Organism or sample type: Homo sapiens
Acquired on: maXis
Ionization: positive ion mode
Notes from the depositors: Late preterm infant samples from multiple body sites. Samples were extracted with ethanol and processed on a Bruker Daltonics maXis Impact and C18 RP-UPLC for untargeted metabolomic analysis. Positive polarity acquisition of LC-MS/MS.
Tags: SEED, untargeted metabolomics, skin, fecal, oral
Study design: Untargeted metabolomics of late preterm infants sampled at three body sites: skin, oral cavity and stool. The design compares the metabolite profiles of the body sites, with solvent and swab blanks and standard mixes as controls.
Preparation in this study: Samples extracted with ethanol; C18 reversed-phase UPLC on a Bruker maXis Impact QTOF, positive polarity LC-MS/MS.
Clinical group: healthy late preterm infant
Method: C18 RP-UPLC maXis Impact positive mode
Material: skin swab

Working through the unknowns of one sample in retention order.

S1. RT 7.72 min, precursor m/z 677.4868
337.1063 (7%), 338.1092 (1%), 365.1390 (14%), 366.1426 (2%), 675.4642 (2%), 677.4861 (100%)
Tentative composition C34H70NaO11+. This ion alone may not settle the call.

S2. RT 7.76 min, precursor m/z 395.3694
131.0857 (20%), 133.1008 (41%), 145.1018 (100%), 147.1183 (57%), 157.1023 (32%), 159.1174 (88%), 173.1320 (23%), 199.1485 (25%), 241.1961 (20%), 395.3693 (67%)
Ion C29H47+, likely [M+H-2H2O]+ of C29H50O2; structure open. Likely class: Steroids and steroid derivatives.
Assigned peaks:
- 131.0857 C10H11+
- 133.1008 C10H13+
- 145.1018 C11H13+
- 147.1183 C11H15+
- 157.1023 C12H13+
- 159.1174 C12H15+
- 173.1320 C13H17+
- 199.1485 C15H19+ (C14H28 lost)
- 241.1961 C18H25+ (C11H22 lost)
- 395.3693 precursor

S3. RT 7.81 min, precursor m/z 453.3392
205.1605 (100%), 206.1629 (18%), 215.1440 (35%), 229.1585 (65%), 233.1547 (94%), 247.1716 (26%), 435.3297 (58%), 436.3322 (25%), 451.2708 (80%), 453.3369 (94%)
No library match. No confident formula. Losses from the precursor: H2O to 435.3297.

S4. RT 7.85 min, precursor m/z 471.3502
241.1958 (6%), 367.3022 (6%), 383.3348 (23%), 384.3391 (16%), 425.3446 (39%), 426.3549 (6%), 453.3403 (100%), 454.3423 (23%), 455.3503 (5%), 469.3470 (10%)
Ion C30H47O4+, likely [M+H]+ of C30H46O4; structure open. A better scan would help confirm this.
Assigned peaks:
- 241.1958 C18H25+
- 367.3022 C26H39O+ (C4H8O3 lost)
- 383.3348 C27H43O+ (C3H4O3 lost)
- 425.3446 C29H45O2+ (CH2O2 lost)
- 453.3403 C30H45O3+ (H2O lost)
Ranked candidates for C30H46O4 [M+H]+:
- CC1(C)CCC2(C)CCC3(C)C(=CC4OC(=O)CC5(C)C(C(C)(C)C(=O)O)CCC3(C)C45)C2C1: 0.08
- enoxolone, CC1(C(=O)O)CCC2(C)CCC3(C)C(=CC(=O)C4C5(C)CCC(O)C(C)(C)C5CCC43C)C2C1: 0.03
- not listed: 0.89

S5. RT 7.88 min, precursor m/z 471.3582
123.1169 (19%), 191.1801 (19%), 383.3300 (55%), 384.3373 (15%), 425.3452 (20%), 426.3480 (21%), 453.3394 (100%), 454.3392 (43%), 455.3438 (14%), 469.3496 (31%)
Tentative composition C29H47N2O3+. A better scan would help confirm this.

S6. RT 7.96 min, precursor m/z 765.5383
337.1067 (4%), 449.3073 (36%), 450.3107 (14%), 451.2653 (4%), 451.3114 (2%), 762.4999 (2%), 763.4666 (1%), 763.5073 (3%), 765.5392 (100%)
Tentative composition C42H79NaO8P+. This ion alone may not settle the call.

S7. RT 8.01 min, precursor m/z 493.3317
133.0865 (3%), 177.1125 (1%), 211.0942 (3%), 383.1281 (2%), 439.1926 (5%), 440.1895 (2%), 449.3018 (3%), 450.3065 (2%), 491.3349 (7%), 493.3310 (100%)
Tentative composition C30H46NaO4+. This ion alone may not settle the call.

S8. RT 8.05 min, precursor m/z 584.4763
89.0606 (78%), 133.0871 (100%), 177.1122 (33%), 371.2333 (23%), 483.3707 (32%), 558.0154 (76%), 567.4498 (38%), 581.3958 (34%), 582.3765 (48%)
[M+NH4]+ of C30H62O9; a weak lead is CCCCCCCCCCCCCCOCCOCCOCCOCCOCCOCCOCCOCCO or something close to it. A better scan would help confirm this.
Assigned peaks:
- 89.0606 C4H9O2+
- 133.0871 C6H13O3+
- 177.1122 C8H17O4+
- 567.4498 C30H63O9+ (NH3 lost)
Ranked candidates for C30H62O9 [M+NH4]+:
- CCCCCCCCCCCCCCOCCOCCOCCOCCOCCOCCOCCOCCO: 0.53
- not listed: 0.47

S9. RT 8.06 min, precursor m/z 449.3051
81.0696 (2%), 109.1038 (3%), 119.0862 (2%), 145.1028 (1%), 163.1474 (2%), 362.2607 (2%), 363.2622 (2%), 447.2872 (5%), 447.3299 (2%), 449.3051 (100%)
Ion C28H42NaO3+, likely [M+Na]+ of C28H42O3; structure open. This ion alone may not settle the call.
Assigned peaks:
- 81.0696 C6H9+
- 119.0862 C9H11+
- 145.1028 C11H13+
- 363.2622 C24H36NaO+ (C4H6O2 lost)
- 449.3051 precursor

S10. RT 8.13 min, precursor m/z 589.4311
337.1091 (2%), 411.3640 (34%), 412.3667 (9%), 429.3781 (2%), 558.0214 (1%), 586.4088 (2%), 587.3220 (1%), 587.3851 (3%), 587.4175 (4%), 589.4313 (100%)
Tentative composition C30H62NaO9+. This ion alone may not settle the call.
Assigned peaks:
- 429.3781 C29H49O2+ (CH13NaO7 lost)
- 589.4313 precursor

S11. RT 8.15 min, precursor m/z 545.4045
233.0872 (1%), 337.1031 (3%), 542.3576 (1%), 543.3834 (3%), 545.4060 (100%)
Tentative composition C28H58NaO8+. This ion alone may not settle the call.

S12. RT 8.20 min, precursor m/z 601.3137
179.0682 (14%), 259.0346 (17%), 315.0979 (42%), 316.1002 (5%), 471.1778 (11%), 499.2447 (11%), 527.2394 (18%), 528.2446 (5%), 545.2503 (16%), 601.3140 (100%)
Ion C28H51NaO10P+, likely [M+Na]+ of C28H51O10P; structure open. A better scan would help confirm this.
Assigned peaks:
- 179.0682 C8H12NaO3+
- 471.1778 C20H33NaO9P+ (C8H18O lost)
- 527.2394 C24H41NaO9P+ (C4H10O lost)
- 545.2503 C24H43NaO10P+ (C4H8 lost)
- 601.3140 precursor

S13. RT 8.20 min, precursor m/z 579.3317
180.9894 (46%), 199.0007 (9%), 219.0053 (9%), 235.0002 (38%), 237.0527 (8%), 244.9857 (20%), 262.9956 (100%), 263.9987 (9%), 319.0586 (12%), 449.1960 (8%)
Ion C28H52O10P+, likely [M+H]+ of C28H51O10P; structure open. A better scan would help confirm this.
Assigned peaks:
- 180.9894 C4H6O6P+
- 219.0053 C7H8O6P+
- 244.9857 C8H6O7P+
- 449.1960 C20H34O9P+ (C8H18O lost)
Ranked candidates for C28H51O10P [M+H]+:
- CCCCOC(=O)CC(C(=O)OCCCC)P(=O)(OCCCC)C(CC(=O)OCCCC)C(=O)OCCCC (in silico): 0.13
- not listed: 0.87

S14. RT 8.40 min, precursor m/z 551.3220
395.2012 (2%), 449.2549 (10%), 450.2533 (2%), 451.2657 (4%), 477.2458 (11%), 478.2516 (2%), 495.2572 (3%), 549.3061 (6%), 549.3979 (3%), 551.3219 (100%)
Tentative composition C33H44FN2O4+. A better scan would help confirm this.
Assigned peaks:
- 449.2549 C31H33N2O+ (C2H11FO3 lost)
- 477.2458 C30H34FO4+ (C3H10N2 lost)
Ranked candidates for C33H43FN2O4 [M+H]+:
- Cc1nc2c(cc(C3CCC(C)(C)CC3)n2C)c(-c2cc(F)c3c(c2C)CCCO3)c1C(OC(C)(C)C)C(=O)O: 0.27
- not listed: 0.73

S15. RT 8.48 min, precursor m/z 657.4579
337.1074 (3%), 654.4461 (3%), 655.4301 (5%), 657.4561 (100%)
Composition C34H66NaO10+; not identified further. A better scan would help confirm this.

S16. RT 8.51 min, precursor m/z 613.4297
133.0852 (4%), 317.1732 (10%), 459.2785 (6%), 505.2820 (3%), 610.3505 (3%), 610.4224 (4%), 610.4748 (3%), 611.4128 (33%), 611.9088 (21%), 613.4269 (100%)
Tentative composition C32H62NaO9+. This ion alone may not settle the call.

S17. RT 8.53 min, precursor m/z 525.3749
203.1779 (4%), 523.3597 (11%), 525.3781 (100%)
Tentative composition C28H54NaO7+. A better scan would help confirm this.

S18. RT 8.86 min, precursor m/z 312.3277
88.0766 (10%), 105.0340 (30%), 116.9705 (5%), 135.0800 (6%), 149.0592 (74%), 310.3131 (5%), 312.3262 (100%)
Composition C20H42NO+; not identified further. A better scan would help confirm this.

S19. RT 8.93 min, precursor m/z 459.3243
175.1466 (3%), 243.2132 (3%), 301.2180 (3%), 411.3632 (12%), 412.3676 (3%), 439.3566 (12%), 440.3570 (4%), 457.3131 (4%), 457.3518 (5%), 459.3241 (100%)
Composition C30H44NaO2+; not identified further. This ion alone may not settle the call.

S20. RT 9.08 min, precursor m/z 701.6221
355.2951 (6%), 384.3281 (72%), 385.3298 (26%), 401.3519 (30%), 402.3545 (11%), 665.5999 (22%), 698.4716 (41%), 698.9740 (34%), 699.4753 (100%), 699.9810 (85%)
Tentative composition C44H81N2O4+. Some main peaks are unassigned, so the spectrum may be mixed.

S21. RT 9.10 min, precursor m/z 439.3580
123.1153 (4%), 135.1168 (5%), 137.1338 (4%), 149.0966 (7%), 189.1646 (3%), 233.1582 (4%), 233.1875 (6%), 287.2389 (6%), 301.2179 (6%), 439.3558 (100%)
Ion C30H47O2+, likely [M+H]+ of C30H46O2; structure open. Likely class: Prenol lipids. A better scan would help confirm this.
Assigned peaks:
- 123.1153 C9H15+
- 135.1168 C10H15+
- 137.1338 C10H17+
- 149.0966 C10H13O+
- 189.1646 C14H21+
- 287.2389 C20H31O+ (C10H16O lost)
- 301.2179 C20H29O2+ (C10H18 lost)
- 439.3558 precursor
Ranked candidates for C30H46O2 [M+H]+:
- CC1(CO)CCC2(C)CCC3(C)C(=CC(=O)C4C5(C)CC=CC(C)(C)C5CCC43C)C2C1: 0.06
- CC1CCC2(C)CCC3(C)C(=CC(=O)C4C5(C)CCC(=O)C(C)(C)C5CCC43C)C2C1C: 0.05
- Olean-12-ene-3,11-dione, CC1(C)CCC2(C)CCC3(C)C(=CC(=O)C4C5(C)CCC(=O)C(C)(C)C5CCC43C)C2C1: 0.05
- not listed: 0.84

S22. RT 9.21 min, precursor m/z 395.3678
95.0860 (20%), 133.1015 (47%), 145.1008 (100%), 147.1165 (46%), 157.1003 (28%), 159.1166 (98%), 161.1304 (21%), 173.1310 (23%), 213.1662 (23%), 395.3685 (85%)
Tentative composition C29H47+. Likely class: Steroids and steroid derivatives.
Assigned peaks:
- 95.0860 C7H11+
- 133.1015 C10H13+
- 145.1008 C11H13+
- 147.1165 C11H15+
- 157.1003 C12H13+
- 159.1166 C12H15+
- 173.1310 C13H17+
- 213.1662 C16H21+ (C13H26 lost)
- 395.3685 precursor
Ranked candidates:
- Ikshusterol, CCC(CCC(C)C1CCC2C3C(O)C=C4CC(O)CCC4(C)C3CCC12C)C(C)C as [M+H-2H2O]+: 0.19
- Stigmast-4-ene-3,6-diol, CCC(CCC(C)C1CCC2C3CC(O)C4=CC(O)CCC4(C)C3CCC12C)C(C)C as [M+H-2H2O]+: 0.04
- CCC(CCC(C)C1CCC2C3C=CC4=CC=CCC4(C)C3CCC12C)C(C)C as [M+H]+: 0.04
- not listed: 0.73

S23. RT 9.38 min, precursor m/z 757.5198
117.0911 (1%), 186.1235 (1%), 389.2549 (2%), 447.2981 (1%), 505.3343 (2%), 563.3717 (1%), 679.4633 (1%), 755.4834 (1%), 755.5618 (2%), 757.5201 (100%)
Tentative composition C42H75N2NaO6P+. This ion alone may not settle the call.

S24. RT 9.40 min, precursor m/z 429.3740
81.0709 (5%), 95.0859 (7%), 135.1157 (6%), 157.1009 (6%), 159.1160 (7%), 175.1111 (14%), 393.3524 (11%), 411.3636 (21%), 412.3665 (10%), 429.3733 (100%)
[M+H]+ of C29H48O2; a weak lead is CCC(CCC(C)C1CCC2C3C(=O)C=C4CC(O)CCC4(C)C3CCC12C)C(C)C or something close to it. Likely class: Steroids and steroid derivatives.
Assigned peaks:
- 81.0709 C6H9+
- 95.0859 C7H11+
- 135.1157 C10H15+
- 157.1009 C12H13+
- 159.1160 C12H15+
- 175.1111 C12H15O+
- 393.3524 C29H45+ (2 H2O lost)
- 411.3636 C29H47O+ (H2O lost)
- 429.3733 precursor
Ranked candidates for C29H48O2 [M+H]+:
- CCC(CCC(C)C1CCC2C3C(=O)C=C4CC(O)CCC4(C)C3CCC12C)C(C)C: 0.34
- CCC(CCC(C)C1CCC2C3C(C=O)=C4CC(O)CCC4(C)C3CCC12C)C(C)C: 0.08
- Stigmastane-3,6-dione, CCC(CCC(C)C1CCC2C3CC(=O)C4CC(=O)CCC4(C)C3CCC12C)C(C)C: 0.04
- not listed: 0.54

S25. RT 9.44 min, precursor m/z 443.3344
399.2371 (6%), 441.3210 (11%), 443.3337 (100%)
Tentative composition C30H44NaO+. This ion alone may not settle the call.

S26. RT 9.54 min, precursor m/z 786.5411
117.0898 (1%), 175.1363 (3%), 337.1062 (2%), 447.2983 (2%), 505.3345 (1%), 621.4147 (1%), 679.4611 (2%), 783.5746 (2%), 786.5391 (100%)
Probably PC O-36:6, C44H78NO7P, as [M+Na]+. This ion alone may not settle the call.
Assigned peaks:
- 117.0898 C6H13O2+
- 786.5391 precursor

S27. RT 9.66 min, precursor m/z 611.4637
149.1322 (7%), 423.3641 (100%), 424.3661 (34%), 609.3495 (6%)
Ion C39H63O5+, likely [M+H]+ of C39H62O5; structure open. Likely class: Prenol lipids.
Assigned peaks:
- 149.1322 C11H17+
- 423.3641 C30H47O+ (C9H16O4 lost)

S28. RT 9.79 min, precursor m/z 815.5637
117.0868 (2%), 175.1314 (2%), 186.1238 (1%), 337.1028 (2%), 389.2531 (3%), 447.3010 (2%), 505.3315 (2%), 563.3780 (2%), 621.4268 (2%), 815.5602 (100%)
Tentative composition C46H81NaO8P+. This ion alone may not settle the call.
Assigned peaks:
- 175.1314 C9H19O3+
- 815.5602 precursor

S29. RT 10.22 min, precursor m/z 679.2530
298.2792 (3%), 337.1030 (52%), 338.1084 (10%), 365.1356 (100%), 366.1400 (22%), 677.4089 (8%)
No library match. Candidate ion formulas, none certain: C40H39O10+ (84% of fragment height).

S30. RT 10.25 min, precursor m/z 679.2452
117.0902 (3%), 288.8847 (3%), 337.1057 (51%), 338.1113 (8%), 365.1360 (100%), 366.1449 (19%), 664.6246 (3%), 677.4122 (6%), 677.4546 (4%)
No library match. Candidate ion formulas, none certain: C29H43O18+ (77% of fragment height).
